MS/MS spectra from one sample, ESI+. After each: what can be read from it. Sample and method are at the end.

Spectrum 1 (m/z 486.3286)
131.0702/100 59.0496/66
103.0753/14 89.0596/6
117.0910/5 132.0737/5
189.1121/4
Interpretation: Small ions: 89.0596 C4H9O2+, 59.0496 C3H7O+. It comes off at 207 s.

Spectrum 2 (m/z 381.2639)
381.2626/100(precursor) 59.0496/19(C3H7O+)
131.0703/12(C6H11O3+) 117.0913/4(C6H13O2+)
72.0811/3 106.0648/2
70.0654/2 133.1011/2(C10H13+)
95.0854/1(C7H11+) 115.0753/1(C6H11O2+)
362.2017/1 177.0553/1(C10H9O3+)
86.0963/1 103.0753/1(C5H11O2+)
Interpretation: Ion formula probably C22H37O5+. A better scan would help confirm this. It comes off at 208 s.

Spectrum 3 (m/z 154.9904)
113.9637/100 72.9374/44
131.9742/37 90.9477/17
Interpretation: Likely inorganic or metal-containing ion. It comes off at 209 s.

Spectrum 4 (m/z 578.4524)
578.4520/100(precursor) 100.0757/51(C5H10NO+)
86.0968/12(C5H12N+) 560.4400/11(C33H58N3O4+ (loss of H2O))
70.0654/11(C4H8N+) 140.0682/9
91.9273/7 420.2867/6(C23H38N3O4+ (loss of C10H22O))
84.0805/6(C5H10N+) 197.9323/5
Interpretation: Ion formula probably C33H60N3O5+. It comes off at 209 s.
Possible structures for C33H59N3O5 [M+H]+ (probability): CC(=O)NCCCCNCCCNC(=O)CCC(C)C1CCC2C3C(O)C(O)C4CC(O)CCC4(C)C3CCC12C: 19%; N-acetyl-spermidine-CA, CC(=O)NCCCCNCCCNC(=O)CCC(C)C1CCC2C3C(O)CC4CC(O)CCC4(C)C3CC(O)C12C: 6%; not listed: 75%

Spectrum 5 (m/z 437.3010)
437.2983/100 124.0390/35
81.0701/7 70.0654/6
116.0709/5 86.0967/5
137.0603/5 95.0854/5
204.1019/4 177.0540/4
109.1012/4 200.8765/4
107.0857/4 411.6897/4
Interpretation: Small ions: 116.0709 C5H10NO2+, 109.1012 C8H13+, 107.0857 C8H11+, 95.0854 C7H11+, 86.0967 C5H12N+, 81.0701 C6H9+, 70.0654 C4H8N+. Commonly read as 70.0654 (proline immonium), though other structures fit. It comes off at 210 s.

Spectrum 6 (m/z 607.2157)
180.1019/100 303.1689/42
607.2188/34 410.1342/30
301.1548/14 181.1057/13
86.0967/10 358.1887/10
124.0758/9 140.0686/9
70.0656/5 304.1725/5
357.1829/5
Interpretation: Small ions: 86.0967 C5H12N+, 70.0656 C4H8N+. It comes off at 210 s.

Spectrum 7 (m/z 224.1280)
224.1283/100(precursor) 165.0547/45(C9H9O3+ (loss of C3H9N))
93.0699/37(C7H9+ (loss of C5H9NO3)) 113.9635/26
141.9585/23 121.0649/20(C8H9O+ (loss of C4H9NO2))
159.9692/18 155.9748/17
200.9721/15 58.0656/14(C3H8N+ (loss of C9H10O3))
79.0544/13(C6H7+ (loss of C6H11NO3)) 177.9565/9
60.0812/8(C3H10N+ (loss of C9H8O3)) 156.9837/8
Interpretation: Ion formula probably C12H18NO3+. It comes off at 210 s.

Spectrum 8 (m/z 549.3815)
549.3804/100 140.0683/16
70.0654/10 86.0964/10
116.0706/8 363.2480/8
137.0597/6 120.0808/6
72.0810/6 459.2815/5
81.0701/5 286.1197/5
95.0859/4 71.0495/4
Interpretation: Small ions: 120.0808 C8H10N+, 116.0706 C5H10NO2+, 95.0859 C7H11+, 86.0964 C5H12N+, 81.0701 C6H9+, 72.0810 C4H10N+, 71.0495 C4H7O+, 70.0654 C4H8N+. Commonly read as 120.0808 (phenylalanine immonium), 86.0964 (leucine or isoleucine immonium), 70.0654 (proline immonium), though other structures fit. It comes off at 210 s.

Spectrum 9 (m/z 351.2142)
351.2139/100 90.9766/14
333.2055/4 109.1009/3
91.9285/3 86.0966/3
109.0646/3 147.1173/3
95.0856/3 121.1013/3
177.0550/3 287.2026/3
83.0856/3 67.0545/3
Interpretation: Mass differences fit H2O to 333.2055. Small ions: 147.1173 C11H15+, 121.1013 C9H13+, 109.1009 C8H13+, 95.0856 C7H11+, 86.0966 C5H12N+, 83.0856 C6H11+, 67.0545 C5H7+. Commonly read as 86.0966 (leucine or isoleucine immonium), though other structures fit. It comes off at 210 s.

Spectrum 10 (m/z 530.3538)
131.0703/100(C6H11O3+) 59.0496/77(C3H7O+)
103.0754/12(C5H11O2+) 117.0910/10(C6H13O2+)
89.0598/8(C4H9O2+) 132.0740/7
133.0858/5(C6H13O3+) 189.1117/5(C9H17O4+)
Interpretation: Ion formula probably C24H52NO11+. It comes off at 212 s.

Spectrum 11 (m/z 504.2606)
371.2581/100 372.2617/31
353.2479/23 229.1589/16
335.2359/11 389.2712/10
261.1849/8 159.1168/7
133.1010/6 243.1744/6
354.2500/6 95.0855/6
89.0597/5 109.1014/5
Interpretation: The ion is C24H42NO8S+. It comes off at 212 s.

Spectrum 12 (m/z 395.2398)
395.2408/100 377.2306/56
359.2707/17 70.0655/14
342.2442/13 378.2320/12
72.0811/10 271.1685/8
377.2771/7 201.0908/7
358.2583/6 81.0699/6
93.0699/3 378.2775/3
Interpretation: Mass differences fit H2O to 377.2306. Small ions: 93.0699 C7H9+, 81.0699 C6H9+, 72.0811 C4H10N+, 70.0655 C4H8N+. Commonly read as 70.0655 (proline immonium), though other structures fit. It comes off at 212 s.

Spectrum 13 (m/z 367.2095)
367.2104/100(precursor) 297.2215/16
95.0854/14(C7H11+) 131.0490/8(C9H7O+)
90.9768/7 81.0699/6(C6H9+)
225.1601/5 107.0852/5(C8H11+)
331.1873/5 145.1014/5(C11H13+)
109.1014/5(C8H13+) 121.1010/5(C9H13+)
157.0988/5 59.0609/4
Interpretation: The ion is C18H32NaO6+. This ion alone may not settle the call. It comes off at 214 s.

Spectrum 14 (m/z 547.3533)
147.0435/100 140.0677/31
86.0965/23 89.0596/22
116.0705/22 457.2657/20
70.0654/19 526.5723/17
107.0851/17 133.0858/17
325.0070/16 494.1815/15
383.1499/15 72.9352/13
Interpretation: Small ions: 116.0705 C5H10NO2+, 107.0851 C8H11+, 89.0596 C4H9O2+, 86.0965 C5H12N+, 70.0654 C4H8N+. Commonly read as 89.0596 (polyethylene glycol unit), 86.0965 (leucine or isoleucine immonium), 70.0654 (proline immonium), though other structures fit. It comes off at 214 s.

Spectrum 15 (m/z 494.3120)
287.1638/100(C18H23O3+) 304.1902/96(C18H26NO3+ (loss of C9H18O4))
245.1536/73(C16H21O2+) 312.1951/67(C17H28O5+•)
258.1850/58(C17H24NO+) 182.0809/57(C9H12NO3+)
376.2117/42(C21H30NO5+ (loss of C6H14O2)) 165.0549/40(C9H9O3+)
277.2159/39(C18H29O2+) 109.1014/37(C8H13+)
136.0758/36(C8H10NO+) 330.2061/36(C20H28NO3+ (loss of C7H16O4))
81.0701/30(C6H9+) 67.0546/29(C5H7+)
Interpretation: Ion C27H44NO7+, likely [M+H]+ of C27H43NO7; structure open. It comes off at 215 s.

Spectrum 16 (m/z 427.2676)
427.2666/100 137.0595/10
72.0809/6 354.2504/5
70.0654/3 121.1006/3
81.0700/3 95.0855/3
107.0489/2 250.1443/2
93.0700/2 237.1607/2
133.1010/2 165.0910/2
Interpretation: Small ions: 133.1010 C10H13+, 121.1006 C9H13+, 95.0855 C7H11+, 93.0700 C7H9+, 81.0700 C6H9+, 72.0809 C4H10N+, 70.0654 C4H8N+. Commonly read as 70.0654 (proline immonium), though other structures fit. It comes off at 215 s.

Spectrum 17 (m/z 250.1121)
182.0495/100(C6H8N5S+ (loss of C5H8)) 250.1119/60(precursor)
69.0702/14(C5H9+ (loss of C6H7N5S)) 194.0490/13(C7H8N5S+ (loss of C4H8))
183.0521/6 134.0325/4
Interpretation: [M+H]+ of C11H15N5S; best candidate, uncertain: N-(3-methylbut-2-enyl)-2-methylsulfanyl-7H-purin-6-amine, CSc1nc(NCC=C(C)C)c2[nH]cnc2n1. It comes off at 216 s.
Possible structures for C11H15N5S [M+H]+ (probability): N-(3-methylbut-2-enyl)-2-methylsulfanyl-7H-purin-6-amine, CSc1nc(NCC=C(C)C)c2[nH]cnc2n1: 60%; not listed: 40%

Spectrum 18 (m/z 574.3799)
131.0703/100(C6H11O3+) 59.0496/84(C3H7O+)
103.0755/19(C5H11O2+) 89.0599/14(C4H9O2+)
132.0740/7 117.0909/7(C6H13O2+)
133.0858/6(C6H13O3+) 86.0965/6
189.1121/5(C9H17O4+)
Interpretation: Ion C26H56NO12+, likely [M+NH4]+ of C26H52O12; structure open. It comes off at 216 s.
Possible structures (probability): COCCOCCOCCOCCOCCOCCOCCOCCOCCOCCC(=O)OC(C)(C)C as [M+NH4]+: 11%; COCCOCCOCCOCCOCCOCCNCCOCCOCCOCCOCCOCCOC as [M+H]+: 5%; CCCCOCCOCCOCCOCCOCCOCCOCCOCCOCCOCCC(=O)OC as [M+NH4]+: 5%; not listed: 79%

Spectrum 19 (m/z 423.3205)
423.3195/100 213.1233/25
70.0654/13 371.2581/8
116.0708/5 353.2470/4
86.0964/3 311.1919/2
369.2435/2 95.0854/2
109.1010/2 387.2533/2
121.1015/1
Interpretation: Small ions: 121.1015 C9H13+, 116.0708 C5H10NO2+, 109.1010 C8H13+, 95.0854 C7H11+, 86.0964 C5H12N+, 70.0654 C4H8N+. Commonly read as 70.0654 (proline immonium), though other structures fit. Tentative formulas, best first: C24H43N2O4+ (score 0.17, explains 67%). It comes off at 216 s.

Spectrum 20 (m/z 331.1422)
331.1409/100(precursor) 315.0488/51
149.0597/50(C9H9O2+ (loss of C10H11N2Na)) 121.1010/41(C9H13+)
95.0854/36(C7H11+) 277.2156/32
135.1167/29(C10H15+ (loss of C9H5N2NaO2)) 81.0700/28(C6H9+)
93.0699/25(C7H9+) 316.0547/21
107.0854/20(C8H11+) 67.0546/20(C5H7+)
270.0514/18 109.1011/17(C8H13+)
Interpretation: Ion formula probably C19H20N2NaO2+. This ion alone may not settle the call. It comes off at 217 s.

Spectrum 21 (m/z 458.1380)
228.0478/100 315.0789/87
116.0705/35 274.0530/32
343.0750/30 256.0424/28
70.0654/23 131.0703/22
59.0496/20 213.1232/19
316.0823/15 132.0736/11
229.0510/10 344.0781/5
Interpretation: Small ions: 116.0705 C5H10NO2+, 70.0654 C4H8N+, 59.0496 C3H7O+. Commonly read as 70.0654 (proline immonium), though other structures fit. Tentative formulas, best first: C22H24N3O6S+ (score 0.40, explains 96%). It comes off at 217 s.

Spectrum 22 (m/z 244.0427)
216.0479/100(C12H10NOS+ (loss of CO)) 244.0425/93(precursor)
202.0319/17(C11H8NOS+ (loss of C2H2O)) 217.0513/15
Interpretation: Ion C13H10NO2S+, likely [M+H]+ of C13H9NO2S; structure open. It comes off at 217 s.

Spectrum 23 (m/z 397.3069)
70.0655/100(C4H8N+) 361.2854/61(C22H37N2O2+ (loss of 2 H2O))
379.2958/40(C22H39N2O3+ (loss of H2O)) 72.0810/30(C4H10N+)
397.3067/19(precursor) 58.0656/18(C3H8N+)
95.0856/17(C7H11+) 107.0856/16(C8H11+)
81.0700/15(C6H9+) 121.1011/14(C9H13+)
332.2581/13(C21H34NO2+ (loss of CH7NO2)) 88.0757/13(C4H10NO+)
149.1326/12(C11H17+) 362.2858/12
Interpretation: Ion C22H41N2O4+, likely [M+H]+ of C22H40N2O4; structure open. It comes off at 218 s.

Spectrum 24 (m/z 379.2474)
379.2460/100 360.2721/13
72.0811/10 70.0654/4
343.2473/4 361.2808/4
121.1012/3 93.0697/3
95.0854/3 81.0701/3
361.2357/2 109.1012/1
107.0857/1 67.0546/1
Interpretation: Mass differences fit H2O to 361.2357. Small ions: 121.1012 C9H13+, 109.1012 C8H13+, 107.0857 C8H11+, 95.0854 C7H11+, 93.0697 C7H9+, 81.0701 C6H9+, 72.0811 C4H10N+, 70.0654 C4H8N+, 67.0546 C5H7+. Commonly read as 70.0654 (proline immonium), though other structures fit. It comes off at 218 s.

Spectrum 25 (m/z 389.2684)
371.2584/100(C24H35O3+ (loss of H2O)) 353.2476/92(C24H33O2+ (loss of 2 H2O))
372.2607/36 354.2507/26
95.0854/26(C7H11+) 335.2371/26(C24H31O+ (loss of 3 H2O))
81.0701/21(C6H9+) 159.1167/19(C12H15+)
145.1009/19(C11H13+) 211.1479/18(C16H19+ (loss of C8H18O4))
135.1165/17(C10H15+) 121.1011/16(C9H13+)
107.0853/16(C8H11+) 109.1012/16(C8H13+)
Interpretation: Likely CC(CCC(=O)O)C1CCC2C3C(O)C(O)C4CC(O)CCC4(C)C3CC(O)C12C or a close isomer (C24H40O6, [M+H-2H2O]+). Likely class: Steroids and steroid derivatives. It comes off at 218 s.
Possible structures (probability): 3beta,7alpha,12alpha-Trihydroxychol-5-en-24-oic Acid, CC(CCC(=O)O)C1CCC2C3C(O)C=C4CC(O)CCC4(C)C3CC(O)C12C as [M+H-H2O]+: 11%; CC(CCC(=O)O)C1CCC2C3C(O)C(O)C4CC(O)CCC4(C)C3CC(O)C12C as [M+H-2H2O]+: 5%; CC(CCC(=O)O)C1CCC2C3C(=O)C(O)C4CC(O)CCC4(C)C3CCC12C as [M+H-H2O]+: 4%; not listed: 80%

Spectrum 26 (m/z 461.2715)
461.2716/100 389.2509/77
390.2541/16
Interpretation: Tentatively CCCCCCOCCOCCOCCOCCOCCOCCOCCC(=O)O or a related isomer (C21H42O9, [M+Na]+). It comes off at 220 s.
Possible structures for C21H42O9 [M+Na]+ (probability): CCCCCCOCCOCCOCCOCCOCCOCCOCCC(=O)O: 38%; CC(O)COC(C)COC(C)COC(C)COC(C)COC(C)COCCC(=O)O: 17%; CC(O)COC(C)COC(C)COC(C)COC(C)COC(C)COC(C)C(=O)O (in silico): 3%; not listed: 42%

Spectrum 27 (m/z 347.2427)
293.2105/100(C18H29O3+ (loss of 3 H2O)) 275.2002/62(C18H27O2+ (loss of H8O4))
294.2136/20 95.0855/20(C7H11+)
81.0701/19(C6H9+) 121.1012/17(C9H13+)
276.2034/16 109.1011/14(C8H13+)
133.1012/13(C10H13+) 67.0545/13(C5H7+)
257.1902/11(C18H25O+ (loss of H10O5)) 311.2209/11(C18H31O4+ (loss of 2 H2O))
93.0699/11(C7H9+) 147.1168/11(C11H15+)
Interpretation: Ion C18H35O6+, likely [M+H]+ of C18H34O6; structure open. It comes off at 221 s.
Possible structures for C18H34O6 [M+H]+ (probability): Phloionic acid, O=C(O)CCCCCCCC(O)C(O)CCCCCCCC(=O)O: 30%; not listed: 70%

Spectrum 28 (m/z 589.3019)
464.2178/100(C26H30N3O5+ (loss of C7H11NO)) 465.2238/79(C26H31N3O5+•)
348.2074/42(C22H26N3O+) 346.1913/42(C22H24N3O+)
589.3026/36(precursor) 406.2120/25(C24H28N3O3+ (loss of C9H13NO3))
466.2300/23 333.1829/19
421.2352/19 392.1968/14(C23H26N3O3+ (loss of C10H15NO3))
299.1387/13(C17H19N2O3+) 347.1962/10
405.2044/9 349.2094/9
Interpretation: Ion C33H41N4O6+, likely [M+H]+ of C33H40N4O6; structure open. It comes off at 222 s.
Possible structures for C33H40N4O6 [M+H]+ (probability): CC=C1C(=CC2=NC(=Cc3[nH]c(CC4NC(=O)C(CC)=C4C)c(C)c3CCC(=O)O)C(CCC(=O)O)=C2C)NC(=O)C1C (in silico): 10%; not listed: 90%

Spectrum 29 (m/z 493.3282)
84.0809/100(C5H10N+) 130.0862/66(C6H12NO2+)
182.0812/62(C9H12NO3+) 475.3174/50(C27H43N2O5+ (loss of H2O))
165.0546/38(C9H9O3+) 136.0756/31(C8H10NO+)
493.3245/27(precursor) 217.0860/23(C13H13O3+)
419.2529/22(C23H35N2O5+ (loss of C4H10O)) 273.1475/20(C17H21O3+)
407.2538/20(C22H35N2O5+ (loss of C5H10O)) 457.3055/20(C27H41N2O4+ (loss of 2 H2O))
255.1705/20(C13H23N2O3+) 81.0700/19(C6H9+)
Interpretation: Ion C27H45N2O6+, likely [M+H]+ of C27H44N2O6; structure open. It comes off at 224 s.

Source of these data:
Source: Mus musculus
Mass spectrometer: Q Exactive
Study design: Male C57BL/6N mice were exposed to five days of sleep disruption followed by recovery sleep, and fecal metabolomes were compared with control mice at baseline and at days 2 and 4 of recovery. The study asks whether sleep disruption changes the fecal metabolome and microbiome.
Method: C18 UHPLC, Q Exactive, positive mode
Strain: C57BL/6N
Material: feces
Study: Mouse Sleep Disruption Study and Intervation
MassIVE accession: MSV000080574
